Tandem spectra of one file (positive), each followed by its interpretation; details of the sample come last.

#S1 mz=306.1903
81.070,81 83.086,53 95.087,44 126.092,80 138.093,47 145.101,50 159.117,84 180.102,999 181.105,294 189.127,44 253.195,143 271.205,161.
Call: Best ion formula, uncertain: C14H28NO6+. This scan alone may not settle the call. Much of the strong signal is not assigned to this ion. Retention time: 171 s.

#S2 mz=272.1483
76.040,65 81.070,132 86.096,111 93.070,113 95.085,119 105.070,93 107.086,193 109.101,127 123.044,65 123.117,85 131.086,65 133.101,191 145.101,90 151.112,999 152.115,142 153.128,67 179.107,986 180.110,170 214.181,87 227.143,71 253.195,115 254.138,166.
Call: Likely formula C13H21NO5 ([M+H]+, ion C13H22NO5+). Likely class: Carboxylic acids and derivatives. Confidence 0.88. Retention time: 173 s.
Peaks:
76.040: C2H6NO2+
81.070: C6H9+
86.096: C5H12N+
93.070: C7H9+
95.085: C7H11+
105.070: C8H9+
107.086: C8H11+
109.101: C8H13+
123.044: C7H7O2+
123.117: C9H15+
131.086: C10H11+
133.101: C10H13+
145.101: C11H13+
151.112: C10H15O+
153.128: C10H17O+
179.107: C11H15O2+ loss of C2H7NO3
254.138: C13H20NO4+ loss of H2O

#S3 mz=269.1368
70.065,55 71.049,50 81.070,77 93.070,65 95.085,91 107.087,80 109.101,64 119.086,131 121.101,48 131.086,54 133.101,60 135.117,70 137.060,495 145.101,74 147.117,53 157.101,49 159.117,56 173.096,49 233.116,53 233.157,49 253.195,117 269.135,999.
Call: Losses from the precursor: 2 H2O to 233.116. By mass alone: 159.117 C12H15+, 157.101 C12H13+, 147.117 C11H15+, 145.101 C11H13+, 135.117 C10H15+, 133.101 C10H13+, 131.086 C10H11+, 121.101 C9H13+, 119.086 C9H11+, 109.101 C8H13+, 95.085 C7H11+, 93.070 C7H9+, 81.070 C6H9+, 71.049 C4H7O+, 70.065 C4H8N+. Retention time: 174 s.

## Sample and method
Organism or sample type: Mus musculus
Mass spectrometer: Q-Exactive
Preparation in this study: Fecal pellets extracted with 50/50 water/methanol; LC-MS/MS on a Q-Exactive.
Sample metadata: cage: 4; treatment: room air control; genotype: LDLR knockout; material: feces; medium: high-fat diet; time: collection 5; setting: On counter; extract: 50/50 water/methanol; latitude and longitude as deposited: 32.84 N, 117.26 W; dose: 8 weeks
Project: Mouse Fecal Metabolites
Tags: Mouse, Fecal, Feces
